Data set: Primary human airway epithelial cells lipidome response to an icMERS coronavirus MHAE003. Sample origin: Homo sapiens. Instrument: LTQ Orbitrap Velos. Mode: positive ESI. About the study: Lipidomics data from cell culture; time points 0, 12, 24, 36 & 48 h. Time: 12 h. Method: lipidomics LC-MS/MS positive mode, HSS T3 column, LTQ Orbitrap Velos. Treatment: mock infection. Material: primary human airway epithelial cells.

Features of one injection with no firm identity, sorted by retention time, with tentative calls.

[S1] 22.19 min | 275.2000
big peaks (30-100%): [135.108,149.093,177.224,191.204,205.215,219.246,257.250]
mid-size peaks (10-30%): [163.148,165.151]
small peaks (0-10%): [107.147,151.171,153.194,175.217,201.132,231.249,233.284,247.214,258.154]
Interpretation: The ion is C18H27O2+. This scan alone may not settle the call. Much of the strong signal is not assigned to this ion.

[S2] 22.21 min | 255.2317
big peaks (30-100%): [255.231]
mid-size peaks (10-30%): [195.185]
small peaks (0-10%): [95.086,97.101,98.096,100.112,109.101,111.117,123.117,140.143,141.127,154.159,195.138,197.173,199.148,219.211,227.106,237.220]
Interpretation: C16H31O2+; most likely C16H30O2 as [M+H]+. No structure assigned.

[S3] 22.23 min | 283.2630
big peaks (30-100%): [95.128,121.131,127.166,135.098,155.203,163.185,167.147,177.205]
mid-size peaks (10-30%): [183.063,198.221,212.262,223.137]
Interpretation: The ion is C18H35O2+. This scan alone may not settle the call. Much of the strong signal is not assigned to this ion.

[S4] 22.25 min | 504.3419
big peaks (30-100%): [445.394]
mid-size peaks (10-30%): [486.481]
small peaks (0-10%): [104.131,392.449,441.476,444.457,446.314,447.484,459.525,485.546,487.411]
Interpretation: The ion is C24H52NNaO6P+. This scan alone may not settle the call. Much of the strong signal is not assigned to this ion.

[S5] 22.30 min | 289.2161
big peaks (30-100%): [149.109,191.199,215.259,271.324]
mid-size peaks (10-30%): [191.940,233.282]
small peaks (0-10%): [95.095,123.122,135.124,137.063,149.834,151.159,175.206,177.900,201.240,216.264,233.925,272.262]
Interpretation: The ion is C19H29O2+. This scan alone may not settle the call. Much of the strong signal is not assigned to this ion.

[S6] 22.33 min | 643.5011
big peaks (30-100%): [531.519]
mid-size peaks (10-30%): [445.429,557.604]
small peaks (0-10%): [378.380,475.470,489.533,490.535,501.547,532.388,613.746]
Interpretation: Reads as inorganic or metal-containing ion. This scan alone may not settle the call. Confidence 0.78.

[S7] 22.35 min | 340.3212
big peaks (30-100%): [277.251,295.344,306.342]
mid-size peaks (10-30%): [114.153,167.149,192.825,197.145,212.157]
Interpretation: Best ion formula, uncertain: C21H42NO2+. Much of the strong signal is not assigned to this ion.

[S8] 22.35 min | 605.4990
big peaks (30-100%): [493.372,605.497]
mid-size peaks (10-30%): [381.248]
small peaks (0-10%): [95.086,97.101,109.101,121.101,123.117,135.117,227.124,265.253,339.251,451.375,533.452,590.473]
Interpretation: Reads as inorganic or metal-containing ion. This scan alone may not settle the call. Confidence 0.78.

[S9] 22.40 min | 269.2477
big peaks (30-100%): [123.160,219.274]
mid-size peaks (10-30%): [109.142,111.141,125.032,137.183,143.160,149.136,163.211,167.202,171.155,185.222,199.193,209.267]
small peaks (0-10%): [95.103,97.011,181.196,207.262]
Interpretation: The ion is C17H33O2+. This scan alone may not settle the call. Much of the strong signal is not assigned to this ion.

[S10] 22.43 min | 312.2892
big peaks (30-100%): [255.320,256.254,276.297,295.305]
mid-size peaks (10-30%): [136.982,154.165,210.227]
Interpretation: The ion is C19H38NO2+. Much of the strong signal is not assigned to this ion.

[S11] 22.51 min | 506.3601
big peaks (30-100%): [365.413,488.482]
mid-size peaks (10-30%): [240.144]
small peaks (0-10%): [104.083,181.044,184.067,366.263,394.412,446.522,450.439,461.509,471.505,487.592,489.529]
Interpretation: Best ion formula, uncertain: C26H53NO6P+.

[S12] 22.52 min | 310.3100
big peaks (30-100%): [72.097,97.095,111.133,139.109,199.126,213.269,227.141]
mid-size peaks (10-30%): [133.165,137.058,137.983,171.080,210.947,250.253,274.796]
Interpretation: Best ion formula, uncertain: C20H40NO+. Much of the strong signal is not assigned to this ion.

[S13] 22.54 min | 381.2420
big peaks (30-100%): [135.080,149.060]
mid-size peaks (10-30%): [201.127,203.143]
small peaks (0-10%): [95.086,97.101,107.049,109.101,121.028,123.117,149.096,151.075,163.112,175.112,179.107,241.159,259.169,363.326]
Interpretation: Best ion formula, uncertain: C25H33O3+. Confidence 0.89.
Peak formulas, by exact mass: 95.086: C7H11+; 97.101: C7H13+; 107.049: C7H7O+; 109.101: C8H13+; 121.028: C7H5O2+; 123.117: C9H15+; 135.080: C9H11O+; 149.060: C9H9O2+; 149.096: C10H13O+; 151.075: C9H11O2+; 163.112: C11H15O+; 175.112: C12H15O+; 179.107: C11H15O2+; 201.127: C14H17O+; 203.143: C14H19O+; 241.159: C17H21O+; 259.169: C17H23O2+

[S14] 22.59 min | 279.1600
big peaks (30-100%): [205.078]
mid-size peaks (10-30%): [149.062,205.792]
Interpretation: The ion is C16H23O4+. This scan alone may not settle the call. Much of the strong signal is not assigned to this ion.

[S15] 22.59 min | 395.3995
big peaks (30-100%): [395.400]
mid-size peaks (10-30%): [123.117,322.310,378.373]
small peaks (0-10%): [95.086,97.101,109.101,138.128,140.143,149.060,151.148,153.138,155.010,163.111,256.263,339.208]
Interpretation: Tentatively N-(2,2,6,6-tetramethylpiperidin-4-yl)hexadecanamide, CCCCCCCCCCCCCCCC(=O)NC1CC(C)(C)NC(C)(C)C1 or a related isomer (C25H50N2O, [M+H]+). Confidence 0.65.
Peak formulas, by exact mass: 109.101: C8H13+; 123.117: C9H15+; 138.128: C9H16N+; 140.143: C9H18N+; 256.263: C16H34NO+; 322.310: C21H40NO+ loss of C4H11N; 378.373: C25H48NO+ loss of NH3; 395.400: precursor
Ranked candidates for C25H50N2O [M+H]+: N-(2,2,6,6-tetramethylpiperidin-4-yl)hexadecanamide, CCCCCCCCCCCCCCCC(=O)NC1CC(C)(C)NC(C)(C)C1: 65%; something else: 35%

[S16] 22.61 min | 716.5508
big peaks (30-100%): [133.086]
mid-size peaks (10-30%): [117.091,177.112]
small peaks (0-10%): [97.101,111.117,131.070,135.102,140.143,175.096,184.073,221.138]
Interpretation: Tentatively CCCCCCCCCCCCCCOCCOCCOCCOCCOCCOCCOCCOCCOCCOCCOCCO or a related isomer (C36H74O12, [M+NH4]+). Confidence 0.52.
Peak formulas, by exact mass: 97.101: C7H13+; 111.117: C8H15+; 117.091: C6H13O2+; 131.070: C6H11O3+; 133.086: C6H13O3+; 177.112: C8H17O4+
Ranked candidates for C36H74O12 [M+NH4]+: CCCCCCCCCCCCCCOCCOCCOCCOCCOCCOCCOCCOCCOCCOCCOCCO: 52%; something else: 48%

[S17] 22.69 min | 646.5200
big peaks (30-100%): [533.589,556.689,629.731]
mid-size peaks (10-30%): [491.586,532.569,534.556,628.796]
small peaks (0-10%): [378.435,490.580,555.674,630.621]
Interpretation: Reads as inorganic or metal-containing ion. This scan alone may not settle the call. Confidence 0.78.

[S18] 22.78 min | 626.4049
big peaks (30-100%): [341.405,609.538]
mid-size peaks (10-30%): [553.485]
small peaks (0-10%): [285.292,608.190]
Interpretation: The ion is C37H56NO7+. This scan alone may not settle the call. Much of the strong signal is not assigned to this ion.

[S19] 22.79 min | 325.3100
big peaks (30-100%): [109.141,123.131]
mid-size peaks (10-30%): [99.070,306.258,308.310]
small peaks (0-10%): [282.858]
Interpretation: The ion is C21H41O2+. This scan alone may not settle the call. Much of the strong signal is not assigned to this ion.

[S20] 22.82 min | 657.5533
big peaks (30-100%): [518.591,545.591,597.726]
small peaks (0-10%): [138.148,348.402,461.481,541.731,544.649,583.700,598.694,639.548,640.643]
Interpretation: Reads as inorganic or metal-containing ion. This scan alone may not settle the call. Confidence 0.78.

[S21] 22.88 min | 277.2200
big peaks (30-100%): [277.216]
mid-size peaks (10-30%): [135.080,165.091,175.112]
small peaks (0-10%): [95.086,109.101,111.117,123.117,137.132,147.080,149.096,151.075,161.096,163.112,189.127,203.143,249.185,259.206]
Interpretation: Unknown.

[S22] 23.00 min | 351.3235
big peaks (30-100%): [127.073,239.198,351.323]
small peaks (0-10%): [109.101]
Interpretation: C19H39N6+; most likely C19H38N6 as [M+H]+. No structure assigned. Confidence 0.80.
Peak formulas, by exact mass: 239.198: C11H23N6+; 351.323: precursor
Ranked candidates for C19H38N6 [M+H]+: CC(C)(C)CC(C)(C)Nc1nc(N)nc(NC(C)(C)CC(C)(C)C)n1 (in silico): 18%; something else: 82%

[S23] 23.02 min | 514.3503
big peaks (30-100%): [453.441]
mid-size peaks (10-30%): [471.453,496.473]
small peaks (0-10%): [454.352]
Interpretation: Best ion formula, uncertain: C24H53NO8P+. This scan alone may not settle the call. Much of the strong signal is not assigned to this ion.

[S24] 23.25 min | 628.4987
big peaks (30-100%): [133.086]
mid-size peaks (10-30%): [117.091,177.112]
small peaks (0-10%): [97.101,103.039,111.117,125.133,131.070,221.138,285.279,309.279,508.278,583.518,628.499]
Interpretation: Tentatively CCCCCCCCCCCCCCOCCOCCOCCOCCOCCOCCOCCOCCOCCO or a related isomer (C32H66O10, [M+NH4]+). Likely class: Organooxygen compounds. Confidence 0.51.
Peak formulas, by exact mass: 97.101: C7H13+; 103.039: C4H7O3+; 111.117: C8H15+; 117.091: C6H13O2+; 133.086: C6H13O3+; 177.112: C8H17O4+; 309.279: C20H37O2+; 628.499: precursor
Ranked candidates for C32H66O10 [M+NH4]+: CCCCCCCCCCCCCCOCCOCCOCCOCCOCCOCCOCCOCCOCCO: 51%; something else: 49%

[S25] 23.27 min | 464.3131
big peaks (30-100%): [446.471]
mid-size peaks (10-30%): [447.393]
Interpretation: The ion is C23H47NO6P+. This scan alone may not settle the call. Much of the strong signal is not assigned to this ion.
